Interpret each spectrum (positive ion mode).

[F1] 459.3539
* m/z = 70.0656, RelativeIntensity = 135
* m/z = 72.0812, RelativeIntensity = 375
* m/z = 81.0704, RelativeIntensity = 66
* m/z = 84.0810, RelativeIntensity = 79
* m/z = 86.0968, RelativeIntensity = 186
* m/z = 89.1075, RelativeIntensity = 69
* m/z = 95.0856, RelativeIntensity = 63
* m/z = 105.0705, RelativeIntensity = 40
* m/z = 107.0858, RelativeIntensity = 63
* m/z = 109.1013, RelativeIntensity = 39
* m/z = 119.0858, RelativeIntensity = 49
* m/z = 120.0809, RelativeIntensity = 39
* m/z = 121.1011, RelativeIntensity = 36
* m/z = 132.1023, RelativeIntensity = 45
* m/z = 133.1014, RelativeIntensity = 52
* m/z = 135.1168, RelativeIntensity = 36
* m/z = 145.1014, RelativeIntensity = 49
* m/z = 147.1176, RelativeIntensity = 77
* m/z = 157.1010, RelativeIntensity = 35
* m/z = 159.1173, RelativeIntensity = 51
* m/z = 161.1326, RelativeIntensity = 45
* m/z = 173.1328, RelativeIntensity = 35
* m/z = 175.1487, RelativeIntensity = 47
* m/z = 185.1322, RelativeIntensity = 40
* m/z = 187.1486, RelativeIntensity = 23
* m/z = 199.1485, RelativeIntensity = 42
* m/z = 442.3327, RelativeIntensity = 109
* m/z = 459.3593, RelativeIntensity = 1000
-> By mass alone: 173.1328 C13H17+, 161.1326 C12H17+, 159.1173 C12H15+, 157.1010 C12H13+, 147.1176 C11H15+, 145.1014 C11H13+, 135.1168 C10H15+, 133.1014 C10H13+, 132.1023 C6H14NO2+, 121.1011 C9H13+, 119.0858 C9H11+, 109.1013 C8H13+, 107.0858 C8H11+, 105.0705 C8H9+, 95.0856 C7H11+, 89.1075 C4H13N2+, 86.0968 C5H12N+, 84.0810 C5H10N+, 81.0704 C6H9+, 72.0812 C4H10N+, 70.0656 C4H8N+. Often a marker: 86.0968 (leucine or isoleucine immonium), 84.0810 (lysine or pipecolate immonium), 70.0656 (proline immonium); isomers are possible. Formula candidates: C23H47N4O5+ (score 0.42, explains 94%). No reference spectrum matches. tR 3.6 min.

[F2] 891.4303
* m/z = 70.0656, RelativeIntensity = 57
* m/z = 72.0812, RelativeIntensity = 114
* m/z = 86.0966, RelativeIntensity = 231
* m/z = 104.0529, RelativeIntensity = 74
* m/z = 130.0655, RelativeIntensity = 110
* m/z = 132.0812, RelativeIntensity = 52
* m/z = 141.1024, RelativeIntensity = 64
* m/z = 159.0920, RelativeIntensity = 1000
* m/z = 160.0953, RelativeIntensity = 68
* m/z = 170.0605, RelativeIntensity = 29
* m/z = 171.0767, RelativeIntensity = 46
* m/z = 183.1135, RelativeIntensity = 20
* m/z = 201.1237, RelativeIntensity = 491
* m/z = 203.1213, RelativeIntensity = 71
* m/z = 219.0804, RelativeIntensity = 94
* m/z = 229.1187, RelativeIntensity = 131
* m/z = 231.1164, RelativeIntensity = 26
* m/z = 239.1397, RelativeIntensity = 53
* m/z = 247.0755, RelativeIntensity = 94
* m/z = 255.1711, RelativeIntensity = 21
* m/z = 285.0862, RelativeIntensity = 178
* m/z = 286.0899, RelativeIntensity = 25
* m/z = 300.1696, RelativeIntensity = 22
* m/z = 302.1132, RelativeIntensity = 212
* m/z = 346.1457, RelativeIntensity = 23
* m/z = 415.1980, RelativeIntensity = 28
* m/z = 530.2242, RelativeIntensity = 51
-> By mass alone: 159.0920 C10H11N2+, 141.1024 C7H13N2O+, 132.0812 C9H10N+, 130.0655 C9H8N+, 86.0966 C5H12N+, 72.0812 C4H10N+, 70.0656 C4H8N+. Often a marker: 159.0920 (tryptophan immonium), 86.0966 (leucine or isoleucine immonium); isomers are possible. No confident formula. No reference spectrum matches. tR 3.7 min.

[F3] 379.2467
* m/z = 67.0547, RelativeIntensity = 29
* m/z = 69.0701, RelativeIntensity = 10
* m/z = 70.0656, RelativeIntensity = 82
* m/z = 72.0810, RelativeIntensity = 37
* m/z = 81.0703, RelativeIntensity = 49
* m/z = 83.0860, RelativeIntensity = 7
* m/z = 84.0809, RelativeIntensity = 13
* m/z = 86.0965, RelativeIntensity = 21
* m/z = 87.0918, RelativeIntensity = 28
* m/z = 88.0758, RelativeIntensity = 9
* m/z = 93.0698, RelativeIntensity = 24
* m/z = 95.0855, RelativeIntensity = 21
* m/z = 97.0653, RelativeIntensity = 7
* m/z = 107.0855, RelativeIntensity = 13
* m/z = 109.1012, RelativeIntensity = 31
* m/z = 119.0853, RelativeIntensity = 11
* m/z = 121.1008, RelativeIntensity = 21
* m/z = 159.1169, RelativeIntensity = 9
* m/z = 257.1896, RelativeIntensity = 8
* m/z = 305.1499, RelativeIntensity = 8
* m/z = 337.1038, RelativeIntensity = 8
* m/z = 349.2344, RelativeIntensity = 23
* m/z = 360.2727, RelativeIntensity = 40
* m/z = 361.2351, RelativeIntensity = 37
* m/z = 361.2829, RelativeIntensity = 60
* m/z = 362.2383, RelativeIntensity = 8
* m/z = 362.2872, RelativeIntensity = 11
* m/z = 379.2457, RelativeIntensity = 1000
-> Precursor loses H2O to 361.2351. By mass alone: 159.1169 C12H15+, 121.1008 C9H13+, 119.0853 C9H11+, 109.1012 C8H13+, 107.0855 C8H11+, 97.0653 C6H9O+, 95.0855 C7H11+, 93.0698 C7H9+, 88.0758 C4H10NO+, 87.0918 C4H11N2+, 86.0965 C5H12N+, 84.0809 C5H10N+, 83.0860 C6H11+, 81.0703 C6H9+, 72.0810 C4H10N+, 70.0656 C4H8N+, 69.0701 C5H9+, 67.0547 C5H7+. Often a marker: 86.0965 (leucine or isoleucine immonium), 84.0809 (lysine or pipecolate immonium), 70.0656 (proline immonium); isomers are possible. No confident formula. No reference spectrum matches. tR 3.6 min.

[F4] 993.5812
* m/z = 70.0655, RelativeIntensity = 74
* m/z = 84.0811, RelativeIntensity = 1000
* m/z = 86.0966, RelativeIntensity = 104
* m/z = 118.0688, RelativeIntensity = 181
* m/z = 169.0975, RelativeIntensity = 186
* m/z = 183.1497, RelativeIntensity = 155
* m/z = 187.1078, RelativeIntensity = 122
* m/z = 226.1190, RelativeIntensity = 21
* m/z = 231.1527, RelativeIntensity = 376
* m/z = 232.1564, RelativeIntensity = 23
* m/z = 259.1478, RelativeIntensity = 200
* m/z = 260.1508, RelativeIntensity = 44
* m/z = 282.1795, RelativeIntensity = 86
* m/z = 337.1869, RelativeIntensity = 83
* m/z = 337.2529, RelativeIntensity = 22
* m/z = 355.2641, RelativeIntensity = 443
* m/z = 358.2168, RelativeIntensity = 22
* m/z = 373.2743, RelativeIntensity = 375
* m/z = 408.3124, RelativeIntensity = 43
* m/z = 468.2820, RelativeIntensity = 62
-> By mass alone: 169.0975 C8H13N2O2+, 86.0966 C5H12N+, 84.0811 C5H10N+, 70.0655 C4H8N+. Often a marker: 84.0811 (lysine or pipecolate immonium); isomers are possible. No confident formula. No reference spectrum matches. tR 3.7 min.

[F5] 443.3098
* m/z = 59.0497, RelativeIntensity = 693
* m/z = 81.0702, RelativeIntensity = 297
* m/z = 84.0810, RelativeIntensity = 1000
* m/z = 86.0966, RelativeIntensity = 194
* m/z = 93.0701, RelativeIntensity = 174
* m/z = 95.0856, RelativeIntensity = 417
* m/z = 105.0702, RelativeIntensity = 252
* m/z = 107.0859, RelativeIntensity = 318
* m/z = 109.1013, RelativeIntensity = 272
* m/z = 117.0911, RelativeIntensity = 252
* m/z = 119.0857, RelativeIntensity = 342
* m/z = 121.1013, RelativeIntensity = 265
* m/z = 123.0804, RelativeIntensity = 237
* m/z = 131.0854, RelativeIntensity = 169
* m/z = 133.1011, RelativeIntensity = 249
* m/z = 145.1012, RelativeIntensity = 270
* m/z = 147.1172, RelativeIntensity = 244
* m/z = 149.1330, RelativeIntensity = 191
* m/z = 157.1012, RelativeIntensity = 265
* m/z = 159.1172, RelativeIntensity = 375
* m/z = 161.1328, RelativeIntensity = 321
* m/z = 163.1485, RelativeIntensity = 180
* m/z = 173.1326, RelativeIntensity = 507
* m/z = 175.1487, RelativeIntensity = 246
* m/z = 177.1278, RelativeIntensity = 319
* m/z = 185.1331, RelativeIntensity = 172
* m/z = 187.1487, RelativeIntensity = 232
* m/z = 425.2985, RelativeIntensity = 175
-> Precursor loses H2O to 425.2985. By mass alone: 173.1326 C13H17+, 163.1485 C12H19+, 161.1328 C12H17+, 159.1172 C12H15+, 157.1012 C12H13+, 149.1330 C11H17+, 147.1172 C11H15+, 145.1012 C11H13+, 133.1011 C10H13+, 131.0854 C10H11+, 121.1013 C9H13+, 119.0857 C9H11+, 117.0911 C6H13O2+, 109.1013 C8H13+, 107.0859 C8H11+, 105.0702 C8H9+, 95.0856 C7H11+, 93.0701 C7H9+, 86.0966 C5H12N+, 84.0810 C5H10N+, 81.0702 C6H9+, 59.0497 C3H7O+. Often a marker: 86.0966 (leucine or isoleucine immonium), 84.0810 (lysine or pipecolate immonium); isomers are possible. Formula candidates: C23H43N2O6+ (score 0.44, explains 100%). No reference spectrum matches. tR 3.6 min.

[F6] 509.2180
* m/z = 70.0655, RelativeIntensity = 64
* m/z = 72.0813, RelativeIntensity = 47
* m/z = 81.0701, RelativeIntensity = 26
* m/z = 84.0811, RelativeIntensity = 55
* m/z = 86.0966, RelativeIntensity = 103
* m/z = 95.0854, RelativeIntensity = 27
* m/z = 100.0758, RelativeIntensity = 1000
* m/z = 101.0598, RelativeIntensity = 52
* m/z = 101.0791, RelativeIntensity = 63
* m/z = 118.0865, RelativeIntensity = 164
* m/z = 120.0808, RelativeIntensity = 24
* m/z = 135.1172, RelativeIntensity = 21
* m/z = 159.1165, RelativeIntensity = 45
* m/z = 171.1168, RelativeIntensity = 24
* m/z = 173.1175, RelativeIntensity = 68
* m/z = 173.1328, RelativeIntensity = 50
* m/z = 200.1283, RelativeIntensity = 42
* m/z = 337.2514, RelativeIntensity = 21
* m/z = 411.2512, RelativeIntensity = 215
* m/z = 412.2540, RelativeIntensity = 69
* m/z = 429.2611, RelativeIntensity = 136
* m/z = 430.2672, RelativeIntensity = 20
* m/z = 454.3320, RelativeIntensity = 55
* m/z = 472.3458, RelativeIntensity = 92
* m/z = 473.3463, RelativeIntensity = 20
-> Precursor loses SO3 to 429.2611. By mass alone: 173.1328 C13H17+, 173.1175 C9H17O3+, 118.0865 C5H12NO2+, 101.0598 C5H9O2+, 100.0758 C5H10NO+, 86.0966 C5H12N+, 84.0811 C5H10N+, 70.0655 C4H8N+. No confident formula. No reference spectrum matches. tR 3.7 min.

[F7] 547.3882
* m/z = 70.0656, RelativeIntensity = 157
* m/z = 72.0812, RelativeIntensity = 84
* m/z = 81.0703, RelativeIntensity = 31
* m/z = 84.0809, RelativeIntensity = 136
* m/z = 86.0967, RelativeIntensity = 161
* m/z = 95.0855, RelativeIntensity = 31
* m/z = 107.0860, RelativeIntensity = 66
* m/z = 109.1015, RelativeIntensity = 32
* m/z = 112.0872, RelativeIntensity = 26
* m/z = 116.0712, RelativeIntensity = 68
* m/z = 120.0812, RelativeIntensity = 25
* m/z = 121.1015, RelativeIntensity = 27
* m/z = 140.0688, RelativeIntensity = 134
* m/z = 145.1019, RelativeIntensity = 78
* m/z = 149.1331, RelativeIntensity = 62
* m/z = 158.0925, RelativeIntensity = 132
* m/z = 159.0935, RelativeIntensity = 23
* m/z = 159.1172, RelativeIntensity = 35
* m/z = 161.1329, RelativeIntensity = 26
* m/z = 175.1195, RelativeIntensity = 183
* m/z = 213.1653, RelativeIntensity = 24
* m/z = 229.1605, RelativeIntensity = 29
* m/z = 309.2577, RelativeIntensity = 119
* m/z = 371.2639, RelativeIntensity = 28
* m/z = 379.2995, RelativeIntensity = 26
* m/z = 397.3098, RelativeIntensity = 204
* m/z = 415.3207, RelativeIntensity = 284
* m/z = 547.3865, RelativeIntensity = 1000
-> By mass alone: 161.1329 C12H17+, 159.1172 C12H15+, 158.0925 C6H12N3O2+, 149.1331 C11H17+, 145.1019 C11H13+, 121.1015 C9H13+, 116.0712 C5H10NO2+, 109.1015 C8H13+, 107.0860 C8H11+, 95.0855 C7H11+, 86.0967 C5H12N+, 84.0809 C5H10N+, 81.0703 C6H9+, 72.0812 C4H10N+, 70.0656 C4H8N+. Often a marker: 86.0967 (leucine or isoleucine immonium), 84.0809 (lysine or pipecolate immonium), 70.0656 (proline immonium); isomers are possible. No confident formula. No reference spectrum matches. tR 3.6 min.

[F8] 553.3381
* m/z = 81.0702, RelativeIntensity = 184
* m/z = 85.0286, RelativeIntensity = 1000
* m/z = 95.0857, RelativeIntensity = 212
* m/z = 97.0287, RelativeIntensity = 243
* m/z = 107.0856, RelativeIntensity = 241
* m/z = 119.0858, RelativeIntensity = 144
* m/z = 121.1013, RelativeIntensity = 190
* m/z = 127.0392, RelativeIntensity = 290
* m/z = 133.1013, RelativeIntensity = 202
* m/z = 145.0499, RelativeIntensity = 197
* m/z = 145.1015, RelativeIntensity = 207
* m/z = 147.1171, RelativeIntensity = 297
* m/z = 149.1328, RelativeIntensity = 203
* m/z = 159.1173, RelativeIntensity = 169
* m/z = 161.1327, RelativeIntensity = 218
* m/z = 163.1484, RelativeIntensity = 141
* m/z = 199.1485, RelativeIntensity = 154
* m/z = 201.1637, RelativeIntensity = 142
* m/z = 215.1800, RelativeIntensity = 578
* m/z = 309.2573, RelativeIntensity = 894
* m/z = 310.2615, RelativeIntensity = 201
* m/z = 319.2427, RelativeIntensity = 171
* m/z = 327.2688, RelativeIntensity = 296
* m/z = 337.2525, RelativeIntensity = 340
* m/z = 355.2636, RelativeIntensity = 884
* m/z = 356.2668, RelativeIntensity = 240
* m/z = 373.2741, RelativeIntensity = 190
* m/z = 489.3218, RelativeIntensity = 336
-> Precursor loses CH2O2 + H2O to 489.3218, C6H12O6 to 373.2741. By mass alone: 163.1484 C12H19+, 161.1327 C12H17+, 159.1173 C12H15+, 149.1328 C11H17+, 147.1171 C11H15+, 145.1015 C11H13+, 133.1013 C10H13+, 127.0392 C6H7O3+, 121.1013 C9H13+, 119.0858 C9H11+, 107.0856 C8H11+, 97.0287 C5H5O2+, 95.0857 C7H11+, 85.0286 C4H5O2+, 81.0702 C6H9+. Formula candidates: C31H45N4O5+ (score 0.09, explains 100%). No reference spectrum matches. tR 3.6 min.

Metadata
Source: Mus musculus
MS platform: QExactive
Strain: DBA/2J
Material: feces
Time: 1 week
Study: Mouse Paroxetine administration
Tags: fecal metabolome, paroxetine, mouse
